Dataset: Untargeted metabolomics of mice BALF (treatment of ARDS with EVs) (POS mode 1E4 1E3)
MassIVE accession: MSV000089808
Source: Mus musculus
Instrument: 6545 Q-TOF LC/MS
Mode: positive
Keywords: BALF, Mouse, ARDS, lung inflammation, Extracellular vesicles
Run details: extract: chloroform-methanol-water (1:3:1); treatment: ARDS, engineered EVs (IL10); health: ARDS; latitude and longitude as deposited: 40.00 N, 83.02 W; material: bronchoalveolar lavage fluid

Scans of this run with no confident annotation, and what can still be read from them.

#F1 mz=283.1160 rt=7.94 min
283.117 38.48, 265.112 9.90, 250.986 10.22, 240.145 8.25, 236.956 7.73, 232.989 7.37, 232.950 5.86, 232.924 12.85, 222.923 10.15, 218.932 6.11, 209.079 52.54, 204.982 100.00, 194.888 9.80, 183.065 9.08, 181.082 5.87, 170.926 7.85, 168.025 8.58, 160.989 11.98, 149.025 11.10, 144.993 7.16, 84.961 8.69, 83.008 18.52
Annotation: Best ion formula, uncertain: C12H20NaO6+. Much of the strong signal is not assigned to this ion.

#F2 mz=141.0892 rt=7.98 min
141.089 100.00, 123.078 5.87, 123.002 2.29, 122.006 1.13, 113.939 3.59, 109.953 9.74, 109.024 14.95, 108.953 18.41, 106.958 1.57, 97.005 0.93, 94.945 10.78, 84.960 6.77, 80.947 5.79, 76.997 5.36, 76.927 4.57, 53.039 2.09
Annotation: Mass differences fit H2O to 123.078. No confident formula. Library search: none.

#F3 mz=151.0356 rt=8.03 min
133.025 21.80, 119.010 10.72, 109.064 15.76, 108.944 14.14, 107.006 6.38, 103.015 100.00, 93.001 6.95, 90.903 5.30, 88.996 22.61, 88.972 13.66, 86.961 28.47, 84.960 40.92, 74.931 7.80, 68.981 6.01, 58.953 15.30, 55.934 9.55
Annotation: Mass differences fit H2O to 133.025, CH4O to 119.010. No confident formula. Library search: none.

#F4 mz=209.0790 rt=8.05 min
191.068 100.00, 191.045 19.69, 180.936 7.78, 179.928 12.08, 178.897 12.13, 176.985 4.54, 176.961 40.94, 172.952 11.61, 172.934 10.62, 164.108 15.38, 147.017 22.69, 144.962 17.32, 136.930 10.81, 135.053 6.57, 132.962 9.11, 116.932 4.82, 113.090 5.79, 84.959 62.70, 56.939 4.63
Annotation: Mass differences fit H2O to 191.068. No confident formula. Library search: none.

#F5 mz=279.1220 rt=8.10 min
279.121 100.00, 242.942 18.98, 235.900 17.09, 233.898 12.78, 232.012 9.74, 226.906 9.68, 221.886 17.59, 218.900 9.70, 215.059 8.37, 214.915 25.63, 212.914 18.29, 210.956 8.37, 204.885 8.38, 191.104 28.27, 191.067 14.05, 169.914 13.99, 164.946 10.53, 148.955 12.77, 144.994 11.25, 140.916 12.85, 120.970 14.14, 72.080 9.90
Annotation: No confident formula. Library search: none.

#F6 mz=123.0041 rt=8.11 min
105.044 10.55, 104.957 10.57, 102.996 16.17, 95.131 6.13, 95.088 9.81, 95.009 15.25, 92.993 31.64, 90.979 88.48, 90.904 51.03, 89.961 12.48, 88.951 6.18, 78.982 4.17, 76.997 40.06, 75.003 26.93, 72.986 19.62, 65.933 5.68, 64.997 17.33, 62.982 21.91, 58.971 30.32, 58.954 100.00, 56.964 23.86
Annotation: Mass differences fit CO to 95.009, CH2O to 92.993, CH2O2 to 76.997, C2H4O2 to 62.982. No confident formula. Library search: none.

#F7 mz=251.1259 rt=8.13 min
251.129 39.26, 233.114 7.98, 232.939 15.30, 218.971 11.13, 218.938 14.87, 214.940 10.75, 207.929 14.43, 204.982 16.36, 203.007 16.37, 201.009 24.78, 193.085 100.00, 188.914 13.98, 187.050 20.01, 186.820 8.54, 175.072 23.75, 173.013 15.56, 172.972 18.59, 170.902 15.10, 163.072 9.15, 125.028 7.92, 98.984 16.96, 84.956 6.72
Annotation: Best ion formula, uncertain: C12H20NaO4+. A better scan would help confirm this. Much of the strong signal is not assigned to this ion.

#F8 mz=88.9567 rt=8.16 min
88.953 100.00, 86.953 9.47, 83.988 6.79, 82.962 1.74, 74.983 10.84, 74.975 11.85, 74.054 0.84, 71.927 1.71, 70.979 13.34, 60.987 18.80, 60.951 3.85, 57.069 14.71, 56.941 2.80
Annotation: Likely inorganic or metal-containing ion.

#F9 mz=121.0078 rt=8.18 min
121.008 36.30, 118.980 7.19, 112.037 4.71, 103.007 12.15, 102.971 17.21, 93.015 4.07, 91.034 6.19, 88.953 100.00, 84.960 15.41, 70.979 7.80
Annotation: Likely inorganic or metal-containing ion.

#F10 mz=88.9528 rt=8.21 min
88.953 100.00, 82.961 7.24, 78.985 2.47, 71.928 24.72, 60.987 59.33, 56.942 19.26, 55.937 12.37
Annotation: Likely inorganic or metal-containing ion.

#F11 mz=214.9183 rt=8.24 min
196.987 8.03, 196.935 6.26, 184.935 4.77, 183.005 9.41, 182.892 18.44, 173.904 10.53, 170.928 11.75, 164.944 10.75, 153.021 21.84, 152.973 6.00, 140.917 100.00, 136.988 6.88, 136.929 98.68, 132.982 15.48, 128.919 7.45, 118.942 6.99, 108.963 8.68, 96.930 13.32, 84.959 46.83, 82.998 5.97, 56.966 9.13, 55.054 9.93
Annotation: Likely inorganic or metal-containing ion.

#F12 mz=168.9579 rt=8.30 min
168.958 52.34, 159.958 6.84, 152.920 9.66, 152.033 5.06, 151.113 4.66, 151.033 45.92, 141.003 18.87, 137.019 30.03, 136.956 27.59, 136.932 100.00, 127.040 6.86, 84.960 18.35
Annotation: Likely inorganic or metal-containing ion. A better scan would help confirm this.

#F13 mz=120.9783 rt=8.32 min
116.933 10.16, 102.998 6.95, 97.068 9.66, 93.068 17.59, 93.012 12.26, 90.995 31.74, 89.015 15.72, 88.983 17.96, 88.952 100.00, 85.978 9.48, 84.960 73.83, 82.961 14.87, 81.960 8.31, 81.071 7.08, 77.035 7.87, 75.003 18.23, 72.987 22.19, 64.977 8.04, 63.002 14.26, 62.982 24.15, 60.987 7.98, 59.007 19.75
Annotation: Likely inorganic or metal-containing ion.

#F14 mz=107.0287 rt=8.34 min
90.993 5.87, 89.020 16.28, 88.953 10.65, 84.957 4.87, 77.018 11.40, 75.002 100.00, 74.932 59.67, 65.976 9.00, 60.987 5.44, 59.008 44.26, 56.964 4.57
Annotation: Mass differences fit CH2O to 77.018, CH4O to 75.002. No confident formula. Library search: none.

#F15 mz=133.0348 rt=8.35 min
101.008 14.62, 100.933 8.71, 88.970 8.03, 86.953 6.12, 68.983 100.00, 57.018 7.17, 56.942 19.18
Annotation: Probably not a sample metabolite as such: magnesium adduct ion, MgC3H9O4+.

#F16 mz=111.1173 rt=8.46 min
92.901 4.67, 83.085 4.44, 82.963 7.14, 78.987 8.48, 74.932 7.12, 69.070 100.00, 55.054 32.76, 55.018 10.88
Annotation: Likely formula C8H16O ([M+H-H2O]+, ion C8H15+). A better scan would help confirm this.
Assigned peaks: 55.054: C4H7+ (C4H8 lost); 69.070: C5H9+ (C3H6 lost); 83.085: C6H11+ (C2H4 lost)

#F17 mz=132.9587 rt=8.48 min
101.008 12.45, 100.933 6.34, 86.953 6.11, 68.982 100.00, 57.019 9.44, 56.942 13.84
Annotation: Likely inorganic or metal-containing ion.

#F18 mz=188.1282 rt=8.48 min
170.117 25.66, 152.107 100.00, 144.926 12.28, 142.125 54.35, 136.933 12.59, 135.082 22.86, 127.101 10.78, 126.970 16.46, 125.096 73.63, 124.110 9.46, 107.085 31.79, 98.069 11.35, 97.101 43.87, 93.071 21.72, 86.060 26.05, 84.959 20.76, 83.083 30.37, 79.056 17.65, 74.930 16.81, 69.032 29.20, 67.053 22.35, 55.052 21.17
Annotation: Likely formula C9H17NO3 ([M+H]+, ion C9H18NO3+). Class: Fatty Acyls. A better scan would help confirm this.
Structure candidates for C9H17NO3 [M+H]+, most likely first: 9-amino-9-oxononanoic acid, NC(=O)CCCCCCCC(=O)O (47%); 8-amino-7-oxononanoic acid, CC(N)C(=O)CCCCCC(=O)O (6%); 8-amino-2-methyl-8-oxooctanoic acid, CC(CCCCCC(N)=O)C(=O)O (4%); something else (43%)
Assigned peaks: 86.060: C4H8NO+; 93.071: C7H9+ (C2H9NO3 lost); 97.101: C7H13+ (C2H5NO3 lost); 125.096: C8H13O+ (CH5NO2 lost); 135.082: C9H11O+ (2 H2O + NH3 lost); 152.107: C9H14NO+ (2 H2O lost); 170.117: C9H16NO2+ (H2O lost)

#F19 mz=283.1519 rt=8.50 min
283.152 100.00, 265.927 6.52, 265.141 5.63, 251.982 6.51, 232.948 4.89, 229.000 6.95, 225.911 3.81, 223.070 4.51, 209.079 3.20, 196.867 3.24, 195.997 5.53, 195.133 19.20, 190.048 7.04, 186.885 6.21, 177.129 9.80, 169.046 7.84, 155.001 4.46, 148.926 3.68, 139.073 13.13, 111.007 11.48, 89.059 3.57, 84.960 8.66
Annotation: Mass differences fit H2O to 265.141. No confident formula. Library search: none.

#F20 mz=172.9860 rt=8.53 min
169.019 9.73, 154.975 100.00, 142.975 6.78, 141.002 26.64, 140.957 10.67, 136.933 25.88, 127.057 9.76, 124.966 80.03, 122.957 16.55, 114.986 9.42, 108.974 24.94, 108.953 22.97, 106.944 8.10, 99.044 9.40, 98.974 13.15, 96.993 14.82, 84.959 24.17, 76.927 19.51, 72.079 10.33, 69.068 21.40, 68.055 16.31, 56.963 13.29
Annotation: Best ion formula, uncertain: C3H10O2PS2+. Much of the strong signal is not assigned to this ion.

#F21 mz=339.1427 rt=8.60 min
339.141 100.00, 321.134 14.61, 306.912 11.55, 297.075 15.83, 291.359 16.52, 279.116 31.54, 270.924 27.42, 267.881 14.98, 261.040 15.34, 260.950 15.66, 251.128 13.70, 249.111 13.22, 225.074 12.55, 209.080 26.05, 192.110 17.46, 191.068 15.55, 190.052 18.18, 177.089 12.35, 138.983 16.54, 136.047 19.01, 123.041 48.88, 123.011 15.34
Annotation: Best ion formula, uncertain: C15H24NaO7+.

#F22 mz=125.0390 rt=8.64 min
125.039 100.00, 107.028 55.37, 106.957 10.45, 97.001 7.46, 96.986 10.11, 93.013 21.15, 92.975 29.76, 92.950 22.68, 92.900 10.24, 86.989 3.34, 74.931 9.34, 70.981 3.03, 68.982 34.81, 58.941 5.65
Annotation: Probably not a sample metabolite as such: aluminium adduct ion, AlC2H10O4+.
